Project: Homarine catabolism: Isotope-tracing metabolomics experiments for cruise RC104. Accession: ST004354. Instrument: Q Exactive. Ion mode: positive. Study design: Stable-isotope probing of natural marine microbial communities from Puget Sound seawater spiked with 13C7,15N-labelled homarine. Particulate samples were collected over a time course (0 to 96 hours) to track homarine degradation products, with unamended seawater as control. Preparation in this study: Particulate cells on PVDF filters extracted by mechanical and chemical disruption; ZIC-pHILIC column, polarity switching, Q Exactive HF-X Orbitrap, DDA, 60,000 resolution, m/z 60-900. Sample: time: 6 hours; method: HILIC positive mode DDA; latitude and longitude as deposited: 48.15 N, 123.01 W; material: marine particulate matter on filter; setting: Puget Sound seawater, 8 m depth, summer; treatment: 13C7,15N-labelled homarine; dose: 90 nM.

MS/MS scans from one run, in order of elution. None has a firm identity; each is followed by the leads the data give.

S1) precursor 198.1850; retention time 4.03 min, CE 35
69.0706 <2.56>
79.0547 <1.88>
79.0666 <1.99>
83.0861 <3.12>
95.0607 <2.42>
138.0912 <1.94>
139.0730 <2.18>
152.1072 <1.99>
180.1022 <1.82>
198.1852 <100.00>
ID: Composition C12H24NO+; not identified further. The spectrum may be mixed.

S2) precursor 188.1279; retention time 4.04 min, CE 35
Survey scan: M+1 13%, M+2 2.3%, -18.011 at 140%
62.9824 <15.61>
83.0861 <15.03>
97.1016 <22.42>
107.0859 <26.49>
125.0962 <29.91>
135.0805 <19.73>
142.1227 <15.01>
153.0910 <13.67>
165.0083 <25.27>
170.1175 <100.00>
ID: Tentatively 9-amino-9-oxononanoic acid, NC(=O)CCCCCCCC(=O)O (C9H17NO3, [M+H]+). Class: Fatty Acyls. Confidence 0.50.
Fragment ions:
  170.1175 = C9H16NO2+ (H2O lost)
  153.0910 = C9H13O2+ (H2O + NH3 lost)
  142.1227 = C8H16NO+ (CH2O2 lost)
  135.0805 = C9H11O+ (2 H2O + NH3 lost)
  125.0962 = C8H13O+ (CH5NO2 lost)
  107.0859 = C8H11+ (CH7NO3 lost)
  97.1016 = C7H13+ (C2H5NO3 lost)
  83.0861 = C6H11+
Structure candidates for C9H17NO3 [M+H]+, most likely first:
  0.50 9-amino-9-oxononanoic acid, NC(=O)CCCCCCCC(=O)O
  0.07 8-amino-7-oxononanoic acid, CC(N)C(=O)CCCCCC(=O)O
  0.05 8-amino-2-methyl-8-oxooctanoic acid, CC(CCCCCC(N)=O)C(=O)O
  0.38 not listed

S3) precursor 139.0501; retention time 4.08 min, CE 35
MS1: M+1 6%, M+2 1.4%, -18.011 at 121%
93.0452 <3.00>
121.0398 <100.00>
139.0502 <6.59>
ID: Likely Urocanic acid, O=C(O)C=Cc1cnc[nH]1 (C6H6N2O2, [M+H]+). Confidence 0.70.
Fragment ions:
  139.0502 = C6H7N2O2+ precursor
  121.0398 = C6H5N2O+ (H2O lost)
Structure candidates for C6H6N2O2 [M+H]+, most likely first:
  0.70 Urocanic acid, O=C(O)C=Cc1cnc[nH]1
  0.30 not listed

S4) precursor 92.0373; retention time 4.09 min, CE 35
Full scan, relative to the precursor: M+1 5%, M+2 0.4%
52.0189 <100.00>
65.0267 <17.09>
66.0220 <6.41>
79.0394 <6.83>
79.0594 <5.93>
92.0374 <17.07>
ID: Neutral losses: HCN to 65.0267. No confident formula. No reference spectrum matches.

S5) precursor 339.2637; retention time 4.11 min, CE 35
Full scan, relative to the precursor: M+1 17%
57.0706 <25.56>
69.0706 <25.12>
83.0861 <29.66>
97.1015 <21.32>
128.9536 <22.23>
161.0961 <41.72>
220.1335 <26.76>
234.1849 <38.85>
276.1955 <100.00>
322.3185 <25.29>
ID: By mass alone: 97.1015 C7H13+, 83.0861 C6H11+. No confident formula. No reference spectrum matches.

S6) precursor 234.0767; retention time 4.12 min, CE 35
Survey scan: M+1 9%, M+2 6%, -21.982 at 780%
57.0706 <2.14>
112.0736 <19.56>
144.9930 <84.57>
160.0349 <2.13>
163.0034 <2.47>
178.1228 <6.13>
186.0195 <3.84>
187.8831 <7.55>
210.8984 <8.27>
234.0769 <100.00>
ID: Tentatively C[N+](C)(CCO)CCCS(=O)(=O)[O-] (C7H17NO4S, [M+Na]+). Class: Organic sulfonic acids and derivatives. Confidence 0.54.
Fragment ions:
  234.0769 = C7H17NNaO4S+ precursor
  144.9930 = C3H6NaO3S+ (C4H11NO lost)
  112.0736 = C4H11NNaO+
Structure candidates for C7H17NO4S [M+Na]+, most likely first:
  0.54 C[N+](C)(CCO)CCCS(=O)(=O)[O-]
  0.46 not listed

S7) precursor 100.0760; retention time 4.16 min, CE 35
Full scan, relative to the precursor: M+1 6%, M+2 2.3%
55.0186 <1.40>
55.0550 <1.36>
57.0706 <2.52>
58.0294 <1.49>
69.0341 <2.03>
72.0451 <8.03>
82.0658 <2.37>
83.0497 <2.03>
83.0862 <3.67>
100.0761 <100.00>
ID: C5H10NO+; most likely C5H9NO as [M+H]+. No structure assigned. Confidence 0.87.
Fragment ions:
  100.0761 = C5H10NO+ precursor
  83.0497 = C5H7O+ (NH3 lost)
  82.0658 = C5H8N+ (H2O lost)
  72.0451 = C3H6NO+ (C2H4 lost)
  69.0341 = C4H5O+ (CH5N lost)
  58.0294 = C2H4NO+ (C3H6 lost)
  57.0706 = C4H9+ (HNCO lost)
  55.0550 = C4H7+ (CH3NO lost)
  55.0186 = C3H3O+ (C2H7N lost)
Structure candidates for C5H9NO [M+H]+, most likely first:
  0.16 Butyl isocyanate, CCCCN=C=O
  0.07 4-ethylazetidin-2-one, CCC1CC(=O)N1
  0.77 not listed

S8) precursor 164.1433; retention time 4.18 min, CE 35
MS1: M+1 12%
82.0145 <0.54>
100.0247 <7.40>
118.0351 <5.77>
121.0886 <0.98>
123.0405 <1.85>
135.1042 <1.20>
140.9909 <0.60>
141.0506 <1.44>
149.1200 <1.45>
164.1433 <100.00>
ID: Best ion formula, uncertain: C11H18N+.

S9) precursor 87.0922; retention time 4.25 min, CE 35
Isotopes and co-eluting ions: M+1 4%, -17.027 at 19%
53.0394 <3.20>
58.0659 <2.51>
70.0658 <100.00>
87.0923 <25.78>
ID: C4H11N2+; most likely C4H10N2 as [M+H]+. No structure assigned. Confidence 0.85.
Fragment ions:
  87.0923 = C4H11N2+ precursor
  70.0658 = C4H8N+ (NH3 lost)
Structure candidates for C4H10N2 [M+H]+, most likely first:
  0.11 2-methylprop-1-ene-1,1-diamine, CC(C)=C(N)N
  0.04 1-imino-2-methylpropan-2-amine, CC(C)(N)C=N
  0.04 but-3-ene-1,1-diamine, C=CCC(N)N
  0.04 2-(methylideneamino)propan-2-amine, C=NC(C)(C)N
  0.03 pyrrolidin-3-amine, NC1CCNC1
  0.74 not listed

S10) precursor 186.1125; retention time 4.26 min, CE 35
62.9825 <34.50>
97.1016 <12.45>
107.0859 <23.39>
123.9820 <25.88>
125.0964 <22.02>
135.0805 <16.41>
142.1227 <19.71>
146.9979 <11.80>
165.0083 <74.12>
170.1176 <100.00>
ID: Best ion formula, uncertain: C9H16NO3+. Another ion of the same compound would help confirm this. The spectrum may be mixed.

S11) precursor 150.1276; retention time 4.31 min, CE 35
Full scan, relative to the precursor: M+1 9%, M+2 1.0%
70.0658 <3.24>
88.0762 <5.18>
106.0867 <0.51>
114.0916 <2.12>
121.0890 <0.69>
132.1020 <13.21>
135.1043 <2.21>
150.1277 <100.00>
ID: Composition C10H16N+; not identified further.

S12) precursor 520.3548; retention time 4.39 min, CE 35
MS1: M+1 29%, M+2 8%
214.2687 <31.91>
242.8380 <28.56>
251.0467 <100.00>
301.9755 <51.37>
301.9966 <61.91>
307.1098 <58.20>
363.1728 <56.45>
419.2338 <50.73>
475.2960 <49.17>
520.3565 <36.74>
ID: Best ion formula, uncertain: C30H51NO4P+. A better scan would help confirm this.

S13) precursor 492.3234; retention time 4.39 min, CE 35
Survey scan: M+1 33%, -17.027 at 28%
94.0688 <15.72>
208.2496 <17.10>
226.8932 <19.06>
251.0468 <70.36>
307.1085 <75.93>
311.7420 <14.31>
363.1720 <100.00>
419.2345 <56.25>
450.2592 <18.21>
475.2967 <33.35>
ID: Composition C28H47NO4P+; not identified further. A better scan would help confirm this.

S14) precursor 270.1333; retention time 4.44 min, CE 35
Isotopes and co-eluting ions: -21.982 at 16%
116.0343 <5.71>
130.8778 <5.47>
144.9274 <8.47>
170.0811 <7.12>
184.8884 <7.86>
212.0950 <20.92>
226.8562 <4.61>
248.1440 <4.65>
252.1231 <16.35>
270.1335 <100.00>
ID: Neutral losses: H2O to 252.1231. By mass alone: 170.0811 C8H12NO3+, 116.0343 C4H6NO3+. No confident formula. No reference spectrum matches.

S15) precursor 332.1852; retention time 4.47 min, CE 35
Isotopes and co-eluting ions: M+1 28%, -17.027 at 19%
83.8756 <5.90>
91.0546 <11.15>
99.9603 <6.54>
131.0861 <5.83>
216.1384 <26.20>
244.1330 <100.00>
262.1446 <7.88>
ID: Best ion formula, uncertain: C19H26NO4+. Confidence 0.78.
Fragment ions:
  262.1446 = C15H20NO3+ (C4H6O lost)
  244.1330 = C15H18NO2+ (C4H8O2 lost)
  216.1384 = C14H18NO+
  131.0861 = C10H11+
  91.0546 = C7H7+

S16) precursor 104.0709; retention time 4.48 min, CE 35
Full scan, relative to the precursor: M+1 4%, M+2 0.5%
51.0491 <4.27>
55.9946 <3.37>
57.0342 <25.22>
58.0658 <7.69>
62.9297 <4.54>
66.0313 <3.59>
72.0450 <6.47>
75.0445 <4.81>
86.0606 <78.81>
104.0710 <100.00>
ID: Likely 3-aminoisobutanoic acid, CC(CN)C(=O)O (C4H9NO2, [M+H]+). Confidence 0.78.
Fragment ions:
  104.0710 = C4H10NO2+ precursor
  86.0606 = C4H8NO+ (H2O lost)
  75.0445 = C3H7O2+ (CH3N lost)
  72.0450 = C3H6NO+ (CH4O lost)
  58.0658 = C3H8N+ (CH2O2 lost)
  57.0342 = C3H5O+ (CH5NO lost)
Structure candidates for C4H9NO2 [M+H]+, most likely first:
  0.78 3-aminoisobutanoic acid, CC(CN)C(=O)O
  0.22 not listed

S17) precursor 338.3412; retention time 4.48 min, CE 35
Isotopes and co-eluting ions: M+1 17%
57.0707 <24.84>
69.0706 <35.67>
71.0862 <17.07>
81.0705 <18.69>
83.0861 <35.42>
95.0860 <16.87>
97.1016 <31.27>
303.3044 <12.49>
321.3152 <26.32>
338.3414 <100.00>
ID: C22H44NO+; most likely C22H43NO as [M+H]+. No structure assigned. Class: Fatty Acyls. Confidence 0.94.
Fragment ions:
  338.3414 = C22H44NO+ precursor
  321.3152 = C22H41O+ (NH3 lost)
  303.3044 = C22H39+ (H2O + NH3 lost)
  97.1016 = C7H13+
  95.0860 = C7H11+
  83.0861 = C6H11+
  81.0705 = C6H9+
  71.0862 = C5H11+
  69.0706 = C5H9+
  57.0707 = C4H9+

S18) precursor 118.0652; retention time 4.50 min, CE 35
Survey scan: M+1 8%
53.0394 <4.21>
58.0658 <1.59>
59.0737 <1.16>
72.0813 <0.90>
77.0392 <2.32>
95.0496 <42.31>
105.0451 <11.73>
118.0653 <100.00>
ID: Best ion formula, uncertain: C8H8N+.

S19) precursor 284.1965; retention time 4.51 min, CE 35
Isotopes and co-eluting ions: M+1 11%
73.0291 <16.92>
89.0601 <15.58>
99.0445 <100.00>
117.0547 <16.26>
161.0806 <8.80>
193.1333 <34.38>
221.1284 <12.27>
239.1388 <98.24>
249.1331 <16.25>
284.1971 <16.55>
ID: Best ion formula, uncertain: C14H26N3O3+. A better scan would help confirm this. Confidence 0.84.
Fragment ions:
  284.1971 = C14H26N3O3+ precursor
  239.1388 = C12H19N2O3+ (C2H7N lost)
  221.1284 = C12H17N2O2+ (C2H9NO lost)
  193.1333 = C11H17N2O+ (C3H9NO2 lost)
  117.0547 = C5H9O3+
  99.0445 = C5H7O2+
  73.0291 = C3H5O2+

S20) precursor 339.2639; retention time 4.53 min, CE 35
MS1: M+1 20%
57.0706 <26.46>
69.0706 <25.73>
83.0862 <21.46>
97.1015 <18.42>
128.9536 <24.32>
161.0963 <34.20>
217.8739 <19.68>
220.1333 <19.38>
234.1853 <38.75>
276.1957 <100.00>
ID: Tentative formulas, best first: C19H35N2O3+ (51% of fragment height). The first would be C19H34N2O3 as [M+H]+. If C19H35N2O3+: assigned ions: 276.1957 C17H26NO2+, 234.1853 C15H24NO+, 161.0963 C11H13O+, 97.1015 C7H13+, 83.0862 C6H11+, 69.0706 C5H9+, 57.0706 C4H9+. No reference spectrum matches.

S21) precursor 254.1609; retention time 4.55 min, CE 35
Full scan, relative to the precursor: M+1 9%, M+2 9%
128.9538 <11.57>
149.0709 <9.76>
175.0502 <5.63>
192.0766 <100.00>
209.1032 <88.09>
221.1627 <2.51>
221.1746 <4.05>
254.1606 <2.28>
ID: Neutral losses: C2H7N to 209.1032. By mass alone: 149.0709 C8H9N2O+. No confident formula. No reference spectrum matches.

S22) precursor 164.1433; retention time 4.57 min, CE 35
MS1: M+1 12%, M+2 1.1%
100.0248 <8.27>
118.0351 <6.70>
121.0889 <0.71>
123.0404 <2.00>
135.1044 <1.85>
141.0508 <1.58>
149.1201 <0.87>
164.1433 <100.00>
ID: Best ion formula, uncertain: C11H18N+.

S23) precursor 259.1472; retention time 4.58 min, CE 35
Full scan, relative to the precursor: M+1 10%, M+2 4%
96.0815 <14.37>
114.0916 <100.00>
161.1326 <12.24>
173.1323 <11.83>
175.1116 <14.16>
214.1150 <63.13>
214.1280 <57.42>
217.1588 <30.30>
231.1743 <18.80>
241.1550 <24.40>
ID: By mass alone: 114.0916 C6H12NO+. No confident formula. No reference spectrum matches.

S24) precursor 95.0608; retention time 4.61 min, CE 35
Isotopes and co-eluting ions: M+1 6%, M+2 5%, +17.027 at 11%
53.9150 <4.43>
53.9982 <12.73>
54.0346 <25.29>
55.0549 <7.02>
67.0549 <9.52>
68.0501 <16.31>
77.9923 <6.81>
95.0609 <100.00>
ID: Neutral losses: HCN to 68.0501. By mass alone: 68.0501 C4H6N+. No confident formula. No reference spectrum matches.

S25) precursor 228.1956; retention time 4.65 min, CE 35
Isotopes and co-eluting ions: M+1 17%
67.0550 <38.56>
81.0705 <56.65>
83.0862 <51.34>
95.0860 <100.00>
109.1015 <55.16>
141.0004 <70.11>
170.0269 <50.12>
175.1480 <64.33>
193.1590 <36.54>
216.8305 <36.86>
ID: C13H26NO2+; most likely C13H25NO2 as [M+H]+. No structure assigned. Confidence 0.72.
Fragment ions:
  193.1590 = C13H21O+ (H2O + NH3 lost)
  175.1480 = C13H19+ (2 H2O + NH3 lost)
  109.1015 = C8H13+
  95.0860 = C7H11+
  83.0862 = C6H11+
  81.0705 = C6H9+
  67.0550 = C5H7+
Structure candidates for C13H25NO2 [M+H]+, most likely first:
  0.33 13-aminotridec-8-enoic acid, NCCCCC=CCCCCCCC(=O)O
  0.67 not listed

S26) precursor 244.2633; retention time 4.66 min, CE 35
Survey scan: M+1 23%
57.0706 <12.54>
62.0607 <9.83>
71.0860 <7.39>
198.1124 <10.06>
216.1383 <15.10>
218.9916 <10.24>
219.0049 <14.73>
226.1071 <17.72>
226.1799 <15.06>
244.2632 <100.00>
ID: C15H34NO+; most likely C15H33NO as [M+H]+. No structure assigned.

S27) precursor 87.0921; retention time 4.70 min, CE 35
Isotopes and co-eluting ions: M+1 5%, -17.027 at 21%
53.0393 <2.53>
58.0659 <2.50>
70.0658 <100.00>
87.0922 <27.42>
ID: C4H11N2+; most likely C4H10N2 as [M+H]+. No structure assigned. Confidence 0.85.
Fragment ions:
  87.0922 = C4H11N2+ precursor
  70.0658 = C4H8N+ (NH3 lost)
Structure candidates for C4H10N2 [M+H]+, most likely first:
  0.11 2-methylprop-1-ene-1,1-diamine, CC(C)=C(N)N
  0.04 1-imino-2-methylpropan-2-amine, CC(C)(N)C=N
  0.04 but-3-ene-1,1-diamine, C=CCC(N)N
  0.04 2-(methylideneamino)propan-2-amine, C=NC(C)(C)N
  0.03 pyrrolidin-3-amine, NC1CCNC1
  0.74 not listed

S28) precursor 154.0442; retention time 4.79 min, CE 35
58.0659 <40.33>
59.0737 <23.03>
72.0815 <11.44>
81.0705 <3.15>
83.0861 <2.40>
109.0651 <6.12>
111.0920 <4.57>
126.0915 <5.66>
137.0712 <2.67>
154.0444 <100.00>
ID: By mass alone: 109.0651 C7H9O+, 81.0705 C6H9+. No confident formula. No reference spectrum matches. The spectrum may be mixed.

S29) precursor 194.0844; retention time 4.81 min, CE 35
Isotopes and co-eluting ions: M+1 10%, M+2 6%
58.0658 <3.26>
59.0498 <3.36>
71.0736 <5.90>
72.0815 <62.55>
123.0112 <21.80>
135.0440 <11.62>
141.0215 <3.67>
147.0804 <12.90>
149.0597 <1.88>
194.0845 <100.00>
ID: Best ion formula, uncertain: C7H16NO3S+. Confidence 0.77.
Fragment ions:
  194.0845 = C7H16NO3S+ precursor
  123.0112 = C3H7O3S+ (C4H9N lost)
  72.0815 = C4H10N+
  59.0498 = C3H7O+
  58.0658 = C3H8N+

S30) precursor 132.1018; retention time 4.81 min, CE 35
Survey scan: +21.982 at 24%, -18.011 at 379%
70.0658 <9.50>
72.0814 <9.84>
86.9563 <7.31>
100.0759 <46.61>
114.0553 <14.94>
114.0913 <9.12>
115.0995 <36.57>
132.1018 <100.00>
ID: C6H14NO2+; most likely C6H13NO2 as [M+H]+. No structure assigned. Confidence 0.84.
Fragment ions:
  132.1018 = C6H14NO2+ precursor
  114.0913 = C6H12NO+ (H2O lost)
  100.0759 = C5H10NO+ (CH4O lost)
  72.0814 = C4H10N+ (C2H4O2 lost)
  70.0658 = C4H8N+ (C2H6O2 lost)

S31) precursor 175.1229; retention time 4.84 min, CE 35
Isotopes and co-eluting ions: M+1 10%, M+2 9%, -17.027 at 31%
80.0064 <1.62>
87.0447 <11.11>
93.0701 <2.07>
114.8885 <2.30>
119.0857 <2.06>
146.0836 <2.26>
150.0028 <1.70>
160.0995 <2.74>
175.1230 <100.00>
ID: Best ion formula, uncertain: C11H15N2+.

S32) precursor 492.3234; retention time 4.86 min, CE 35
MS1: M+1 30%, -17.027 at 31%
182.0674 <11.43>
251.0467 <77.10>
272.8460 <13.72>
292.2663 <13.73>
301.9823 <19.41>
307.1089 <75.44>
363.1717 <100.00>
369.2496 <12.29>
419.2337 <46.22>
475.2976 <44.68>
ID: C28H47NO4P+; most likely C28H43O4P as [M+NH4]+. No structure assigned.

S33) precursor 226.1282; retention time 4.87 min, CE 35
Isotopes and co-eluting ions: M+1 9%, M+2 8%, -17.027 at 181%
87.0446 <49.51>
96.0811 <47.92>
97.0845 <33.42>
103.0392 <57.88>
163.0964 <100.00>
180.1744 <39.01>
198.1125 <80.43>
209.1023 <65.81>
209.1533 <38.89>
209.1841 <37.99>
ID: Best ion formula, uncertain: C8H20NO6+. Confidence 0.71.
Fragment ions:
  209.1023 = C8H17O6+ (NH3 lost)
  163.0964 = C7H15O4+ (CH5NO2 lost)
  103.0392 = C4H7O3+
  96.0811 = C6H10N+
  87.0446 = C4H7O2+

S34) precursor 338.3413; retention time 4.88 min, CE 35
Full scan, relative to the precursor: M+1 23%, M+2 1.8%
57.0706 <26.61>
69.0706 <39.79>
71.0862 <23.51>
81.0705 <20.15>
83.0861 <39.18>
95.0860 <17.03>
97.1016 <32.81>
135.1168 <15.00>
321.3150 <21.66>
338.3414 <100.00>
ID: C22H44NO+; most likely C22H43NO as [M+H]+. No structure assigned. Class: Fatty Acyls. Confidence 0.93.
Fragment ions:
  338.3414 = C22H44NO+ precursor
  321.3150 = C22H41O+ (NH3 lost)
  135.1168 = C10H15+
  97.1016 = C7H13+
  95.0860 = C7H11+
  83.0861 = C6H11+
  81.0705 = C6H9+
  71.0862 = C5H11+
  69.0706 = C5H9+
  57.0706 = C4H9+
